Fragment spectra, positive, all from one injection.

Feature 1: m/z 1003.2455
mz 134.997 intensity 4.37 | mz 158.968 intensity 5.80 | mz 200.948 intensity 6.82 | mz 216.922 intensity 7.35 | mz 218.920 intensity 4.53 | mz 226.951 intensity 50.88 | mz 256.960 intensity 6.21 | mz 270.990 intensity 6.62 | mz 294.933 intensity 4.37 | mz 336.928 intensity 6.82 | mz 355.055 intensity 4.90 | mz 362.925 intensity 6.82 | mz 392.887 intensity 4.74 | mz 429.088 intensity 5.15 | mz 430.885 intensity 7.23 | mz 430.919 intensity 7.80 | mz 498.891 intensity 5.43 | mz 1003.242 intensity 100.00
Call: Reads as siloxane background ion. This scan alone may not settle the call. It comes off at 10.2 min.

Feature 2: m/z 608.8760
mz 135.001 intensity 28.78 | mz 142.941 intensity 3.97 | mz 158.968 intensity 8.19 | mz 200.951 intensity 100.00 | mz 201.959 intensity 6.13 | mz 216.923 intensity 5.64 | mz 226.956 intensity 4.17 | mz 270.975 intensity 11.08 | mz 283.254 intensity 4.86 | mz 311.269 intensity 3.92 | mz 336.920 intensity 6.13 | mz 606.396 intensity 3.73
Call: Reads as inorganic or metal-containing ion. It comes off at 10.3 min.

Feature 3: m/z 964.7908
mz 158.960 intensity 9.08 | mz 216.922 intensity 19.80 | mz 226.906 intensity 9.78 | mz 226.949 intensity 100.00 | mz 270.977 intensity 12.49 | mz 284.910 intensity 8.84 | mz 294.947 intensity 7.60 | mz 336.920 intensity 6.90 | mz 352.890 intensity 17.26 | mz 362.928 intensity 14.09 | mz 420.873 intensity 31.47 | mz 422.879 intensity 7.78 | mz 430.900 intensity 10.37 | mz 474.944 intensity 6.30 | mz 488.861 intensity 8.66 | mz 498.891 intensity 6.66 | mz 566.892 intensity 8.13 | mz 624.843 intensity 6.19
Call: Likely salt cluster ion: C13H13O26ClNa15+. This scan alone may not settle the call. It comes off at 10.3 min.

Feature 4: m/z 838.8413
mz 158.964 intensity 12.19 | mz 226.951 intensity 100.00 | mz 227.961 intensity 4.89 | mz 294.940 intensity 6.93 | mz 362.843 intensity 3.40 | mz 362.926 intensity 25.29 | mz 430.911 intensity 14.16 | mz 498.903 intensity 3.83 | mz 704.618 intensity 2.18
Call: Likely salt cluster ion: C12H8O20F6Na11+. It comes off at 10.4 min.

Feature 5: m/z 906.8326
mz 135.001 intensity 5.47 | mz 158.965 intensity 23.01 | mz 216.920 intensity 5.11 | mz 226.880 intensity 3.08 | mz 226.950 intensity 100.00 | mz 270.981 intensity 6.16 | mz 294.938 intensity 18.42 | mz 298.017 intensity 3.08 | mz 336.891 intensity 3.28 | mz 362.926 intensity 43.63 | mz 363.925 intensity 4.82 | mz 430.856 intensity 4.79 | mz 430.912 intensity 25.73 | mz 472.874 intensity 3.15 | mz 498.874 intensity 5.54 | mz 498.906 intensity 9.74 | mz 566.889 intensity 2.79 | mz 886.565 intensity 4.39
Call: Likely salt cluster ion: C13H13O26Na14+. This scan alone may not settle the call. It comes off at 10.5 min.

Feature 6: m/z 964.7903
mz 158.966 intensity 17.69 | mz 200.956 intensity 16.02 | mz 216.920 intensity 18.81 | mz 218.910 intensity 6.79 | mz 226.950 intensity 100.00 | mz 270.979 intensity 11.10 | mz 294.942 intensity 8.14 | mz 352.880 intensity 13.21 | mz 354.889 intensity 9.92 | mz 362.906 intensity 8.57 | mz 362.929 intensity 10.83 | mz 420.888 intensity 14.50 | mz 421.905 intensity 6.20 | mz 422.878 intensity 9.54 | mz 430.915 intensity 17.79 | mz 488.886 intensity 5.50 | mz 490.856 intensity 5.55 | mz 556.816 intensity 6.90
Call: Likely salt cluster ion: C13H13O26ClNa15+. This scan alone may not settle the call. It comes off at 10.5 min.

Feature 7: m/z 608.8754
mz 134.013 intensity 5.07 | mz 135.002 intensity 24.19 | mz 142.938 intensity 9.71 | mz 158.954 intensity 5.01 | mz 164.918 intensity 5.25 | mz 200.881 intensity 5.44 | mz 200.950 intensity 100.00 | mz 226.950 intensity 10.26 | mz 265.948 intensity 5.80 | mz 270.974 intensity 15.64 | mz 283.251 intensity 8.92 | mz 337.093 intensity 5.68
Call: Reads as inorganic or metal-containing ion. It comes off at 10.5 min.

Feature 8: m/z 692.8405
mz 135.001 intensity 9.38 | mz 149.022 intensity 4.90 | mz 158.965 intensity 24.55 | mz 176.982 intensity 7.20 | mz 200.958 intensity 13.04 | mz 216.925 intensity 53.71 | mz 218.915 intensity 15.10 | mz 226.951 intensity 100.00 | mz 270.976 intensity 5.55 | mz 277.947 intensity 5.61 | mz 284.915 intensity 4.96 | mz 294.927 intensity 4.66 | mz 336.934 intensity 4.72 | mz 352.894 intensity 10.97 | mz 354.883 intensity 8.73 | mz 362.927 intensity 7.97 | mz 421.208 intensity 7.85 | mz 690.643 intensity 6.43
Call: Reads as inorganic or metal-containing ion. It comes off at 10.5 min.

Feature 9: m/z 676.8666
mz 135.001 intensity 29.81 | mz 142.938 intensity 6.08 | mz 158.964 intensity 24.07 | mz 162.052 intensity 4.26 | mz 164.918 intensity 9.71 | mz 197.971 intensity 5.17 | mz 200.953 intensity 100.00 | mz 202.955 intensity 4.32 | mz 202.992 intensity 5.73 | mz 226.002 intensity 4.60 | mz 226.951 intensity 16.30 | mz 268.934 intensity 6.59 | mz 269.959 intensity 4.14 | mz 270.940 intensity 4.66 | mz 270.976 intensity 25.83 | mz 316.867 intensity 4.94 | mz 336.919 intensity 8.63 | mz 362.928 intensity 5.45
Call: Reads as inorganic or metal-containing ion. It comes off at 10.6 min.

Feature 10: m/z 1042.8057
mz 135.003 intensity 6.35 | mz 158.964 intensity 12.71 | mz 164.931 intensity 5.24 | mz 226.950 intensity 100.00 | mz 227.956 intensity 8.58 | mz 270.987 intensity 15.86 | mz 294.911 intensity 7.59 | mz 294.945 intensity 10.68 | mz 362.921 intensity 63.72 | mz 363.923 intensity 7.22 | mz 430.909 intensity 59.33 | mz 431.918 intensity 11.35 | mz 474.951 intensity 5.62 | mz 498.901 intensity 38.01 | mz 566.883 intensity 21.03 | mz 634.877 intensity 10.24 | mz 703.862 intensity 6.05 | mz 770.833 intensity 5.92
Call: Likely salt cluster ion: C15H11O26F6Na14+. It comes off at 10.7 min.

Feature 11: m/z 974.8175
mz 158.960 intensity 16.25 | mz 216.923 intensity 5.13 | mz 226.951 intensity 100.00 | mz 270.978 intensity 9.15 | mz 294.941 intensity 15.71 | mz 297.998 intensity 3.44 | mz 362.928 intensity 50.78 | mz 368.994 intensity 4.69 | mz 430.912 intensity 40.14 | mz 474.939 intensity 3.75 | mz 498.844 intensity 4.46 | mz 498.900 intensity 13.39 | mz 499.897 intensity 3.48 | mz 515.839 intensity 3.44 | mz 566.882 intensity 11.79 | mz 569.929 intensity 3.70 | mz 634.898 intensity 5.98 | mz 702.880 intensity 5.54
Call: Likely salt cluster ion: C14H14O28Na15+. It comes off at 10.8 min.

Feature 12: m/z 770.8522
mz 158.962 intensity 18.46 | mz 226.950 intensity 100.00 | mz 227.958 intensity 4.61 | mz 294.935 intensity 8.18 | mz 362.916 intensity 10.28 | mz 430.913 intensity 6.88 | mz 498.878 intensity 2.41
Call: Likely salt cluster ion: C11H7O18F6Na10+. It comes off at 10.9 min.

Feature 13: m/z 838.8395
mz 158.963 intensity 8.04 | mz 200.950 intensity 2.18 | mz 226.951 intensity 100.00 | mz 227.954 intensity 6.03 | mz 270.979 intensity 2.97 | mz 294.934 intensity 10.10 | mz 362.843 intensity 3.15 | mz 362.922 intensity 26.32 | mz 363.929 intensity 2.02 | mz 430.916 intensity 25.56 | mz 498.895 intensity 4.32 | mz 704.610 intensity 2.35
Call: Likely salt cluster ion: C12H8O20F6Na11+. It comes off at 11.0 min.

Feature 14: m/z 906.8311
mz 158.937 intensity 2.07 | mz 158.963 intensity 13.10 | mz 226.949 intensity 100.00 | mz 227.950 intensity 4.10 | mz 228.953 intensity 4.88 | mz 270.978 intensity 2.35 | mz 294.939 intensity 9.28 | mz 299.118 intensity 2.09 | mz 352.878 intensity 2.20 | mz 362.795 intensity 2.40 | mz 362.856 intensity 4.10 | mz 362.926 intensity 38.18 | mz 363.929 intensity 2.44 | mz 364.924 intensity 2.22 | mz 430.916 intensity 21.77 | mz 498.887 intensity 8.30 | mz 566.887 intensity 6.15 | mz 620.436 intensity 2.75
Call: Likely salt cluster ion: C13H13O26Na14+. This scan alone may not settle the call. It comes off at 11.0 min.

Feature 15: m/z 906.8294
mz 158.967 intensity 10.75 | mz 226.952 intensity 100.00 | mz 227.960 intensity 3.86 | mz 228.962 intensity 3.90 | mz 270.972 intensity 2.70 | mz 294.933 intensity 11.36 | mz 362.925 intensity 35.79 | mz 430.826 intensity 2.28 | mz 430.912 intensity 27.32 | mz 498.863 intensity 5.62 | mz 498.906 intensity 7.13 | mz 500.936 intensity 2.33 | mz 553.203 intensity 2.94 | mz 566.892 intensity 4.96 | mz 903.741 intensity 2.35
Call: Likely salt cluster ion: C13H13O26Na14+. This scan alone may not settle the call. It comes off at 11.0 min.

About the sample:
Source given for the study: animalia
Instrument: maXis
Preparation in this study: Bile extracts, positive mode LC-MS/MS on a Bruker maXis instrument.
Method: positive mode LC-MS/MS, maXis
Material: bile
Data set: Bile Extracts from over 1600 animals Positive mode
